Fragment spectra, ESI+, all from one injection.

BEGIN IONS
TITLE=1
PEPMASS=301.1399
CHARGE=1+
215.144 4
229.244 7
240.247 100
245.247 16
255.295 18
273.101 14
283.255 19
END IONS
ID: Tentative composition C16H22NaO4+. This scan alone may not settle the call. Elutes at 27.8 min.

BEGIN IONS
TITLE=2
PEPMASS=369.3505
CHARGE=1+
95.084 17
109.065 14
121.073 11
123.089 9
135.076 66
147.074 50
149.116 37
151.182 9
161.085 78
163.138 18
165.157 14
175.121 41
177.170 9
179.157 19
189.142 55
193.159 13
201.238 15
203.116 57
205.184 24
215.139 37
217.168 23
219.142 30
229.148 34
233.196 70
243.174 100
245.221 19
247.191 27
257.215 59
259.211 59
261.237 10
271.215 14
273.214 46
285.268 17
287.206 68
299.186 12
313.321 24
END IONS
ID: Tentative composition C27H45+. This scan alone may not settle the call. Much of the strong signal is not assigned to this ion. Elutes at 28.0 min.

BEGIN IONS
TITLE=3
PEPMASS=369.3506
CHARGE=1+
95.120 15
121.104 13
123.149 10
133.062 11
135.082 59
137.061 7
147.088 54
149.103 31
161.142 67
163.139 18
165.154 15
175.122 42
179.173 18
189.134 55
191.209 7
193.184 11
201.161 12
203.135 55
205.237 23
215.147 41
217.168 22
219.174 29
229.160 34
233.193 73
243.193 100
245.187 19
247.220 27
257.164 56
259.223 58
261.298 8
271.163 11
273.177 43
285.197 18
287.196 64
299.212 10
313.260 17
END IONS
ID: Tentative composition C27H45+. This scan alone may not settle the call. Much of the strong signal is not assigned to this ion. Elutes at 27.9 min.

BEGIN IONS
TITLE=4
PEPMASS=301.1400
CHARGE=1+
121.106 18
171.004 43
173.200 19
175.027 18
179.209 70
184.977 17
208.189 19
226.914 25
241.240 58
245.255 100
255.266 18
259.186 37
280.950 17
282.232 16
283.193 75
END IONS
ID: Ion formula C16H22NaO4+; adduct and structure open. This ion alone may not settle the call. Elutes at 28.2 min.

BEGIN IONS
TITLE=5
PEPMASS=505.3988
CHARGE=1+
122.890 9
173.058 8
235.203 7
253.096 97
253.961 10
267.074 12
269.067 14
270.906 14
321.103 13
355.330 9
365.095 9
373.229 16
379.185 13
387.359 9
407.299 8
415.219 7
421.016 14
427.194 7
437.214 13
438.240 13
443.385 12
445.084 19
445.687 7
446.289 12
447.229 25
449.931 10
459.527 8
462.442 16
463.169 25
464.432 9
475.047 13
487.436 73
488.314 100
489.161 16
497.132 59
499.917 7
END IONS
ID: Tentative composition C30H53N2O4+. This scan alone may not settle the call. Elutes at 28.5 min.

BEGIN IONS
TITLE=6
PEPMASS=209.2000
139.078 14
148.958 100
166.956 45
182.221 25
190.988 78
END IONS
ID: Tentative composition C13H25N2+. This scan alone may not settle the call. Much of the strong signal is not assigned to this ion. Elutes at 28.1 min.

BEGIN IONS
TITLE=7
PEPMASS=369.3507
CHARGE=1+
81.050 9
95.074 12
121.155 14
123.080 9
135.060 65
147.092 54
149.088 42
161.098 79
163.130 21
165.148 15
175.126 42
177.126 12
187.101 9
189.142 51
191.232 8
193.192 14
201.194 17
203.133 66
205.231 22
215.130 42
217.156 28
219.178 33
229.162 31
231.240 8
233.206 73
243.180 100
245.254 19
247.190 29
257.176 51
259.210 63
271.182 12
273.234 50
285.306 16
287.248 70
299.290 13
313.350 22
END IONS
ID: Tentative composition C27H45+. This scan alone may not settle the call. Much of the strong signal is not assigned to this ion. Elutes at 28.6 min.

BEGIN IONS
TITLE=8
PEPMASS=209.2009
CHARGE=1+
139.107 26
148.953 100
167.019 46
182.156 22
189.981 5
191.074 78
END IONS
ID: Ion formula C13H25N2+; adduct and structure open. This scan alone may not settle the call. Much of the strong signal is not assigned to this ion. Elutes at 28.6 min.

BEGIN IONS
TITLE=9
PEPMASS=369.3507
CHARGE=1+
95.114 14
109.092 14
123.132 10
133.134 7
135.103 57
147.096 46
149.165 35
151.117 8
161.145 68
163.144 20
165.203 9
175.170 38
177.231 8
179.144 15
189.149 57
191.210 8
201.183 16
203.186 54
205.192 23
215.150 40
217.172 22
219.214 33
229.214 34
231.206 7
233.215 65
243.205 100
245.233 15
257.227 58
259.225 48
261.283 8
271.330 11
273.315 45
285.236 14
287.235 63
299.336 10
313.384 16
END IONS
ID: Ion formula C27H45+; adduct and structure open. This scan alone may not settle the call. Much of the strong signal is not assigned to this ion. Elutes at 28.2 min.

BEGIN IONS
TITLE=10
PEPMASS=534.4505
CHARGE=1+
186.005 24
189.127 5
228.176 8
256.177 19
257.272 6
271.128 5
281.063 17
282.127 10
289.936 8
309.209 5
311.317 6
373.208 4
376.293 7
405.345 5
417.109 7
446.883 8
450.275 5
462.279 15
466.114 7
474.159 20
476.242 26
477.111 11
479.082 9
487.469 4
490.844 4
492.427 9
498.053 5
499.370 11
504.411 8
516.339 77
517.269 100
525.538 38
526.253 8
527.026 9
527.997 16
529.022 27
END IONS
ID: Tentative composition C33H60NO4+. Much of the strong signal is not assigned to this ion. Elutes at 28.3 min.

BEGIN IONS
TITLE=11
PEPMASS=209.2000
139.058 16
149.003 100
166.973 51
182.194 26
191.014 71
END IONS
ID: Ion formula C13H25N2+; adduct and structure open. This scan alone may not settle the call. Much of the strong signal is not assigned to this ion. Elutes at 28.4 min.

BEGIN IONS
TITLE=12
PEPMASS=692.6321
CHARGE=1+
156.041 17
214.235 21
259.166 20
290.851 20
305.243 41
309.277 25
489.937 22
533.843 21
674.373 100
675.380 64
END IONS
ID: Tentative composition C47H82NO2+. This scan alone may not settle the call. Elutes at 28.5 min.

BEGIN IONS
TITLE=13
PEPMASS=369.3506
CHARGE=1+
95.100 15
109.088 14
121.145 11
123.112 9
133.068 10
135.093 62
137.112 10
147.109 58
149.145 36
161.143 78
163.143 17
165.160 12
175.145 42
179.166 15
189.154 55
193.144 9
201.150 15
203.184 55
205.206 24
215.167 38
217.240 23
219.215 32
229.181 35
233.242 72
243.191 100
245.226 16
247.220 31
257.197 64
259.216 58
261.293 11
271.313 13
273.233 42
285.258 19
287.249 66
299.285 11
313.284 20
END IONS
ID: Ion formula C27H45+; adduct and structure open. This scan alone may not settle the call. Much of the strong signal is not assigned to this ion. Elutes at 28.4 min.

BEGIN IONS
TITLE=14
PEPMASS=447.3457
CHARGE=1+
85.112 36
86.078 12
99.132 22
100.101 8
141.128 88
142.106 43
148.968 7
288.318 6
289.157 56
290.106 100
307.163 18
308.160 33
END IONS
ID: Tentative composition C28H47O4+. Much of the strong signal is not assigned to this ion. Elutes at 28.2 min.

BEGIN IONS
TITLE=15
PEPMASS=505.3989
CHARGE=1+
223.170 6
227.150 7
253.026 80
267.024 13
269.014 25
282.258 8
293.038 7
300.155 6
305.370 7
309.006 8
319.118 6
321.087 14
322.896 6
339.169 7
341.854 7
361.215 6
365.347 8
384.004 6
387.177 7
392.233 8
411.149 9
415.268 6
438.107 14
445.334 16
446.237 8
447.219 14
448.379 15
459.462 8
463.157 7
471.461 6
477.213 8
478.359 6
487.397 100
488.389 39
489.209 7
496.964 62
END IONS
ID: Tentative composition C30H53N2O4+. This scan alone may not settle the call. Elutes at 28.2 min.

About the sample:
Mass spectrometer: LTQ Velos ETD
Run details: run type: pooled QC; method: lipidomics LC-MS/MS positive mode
Title: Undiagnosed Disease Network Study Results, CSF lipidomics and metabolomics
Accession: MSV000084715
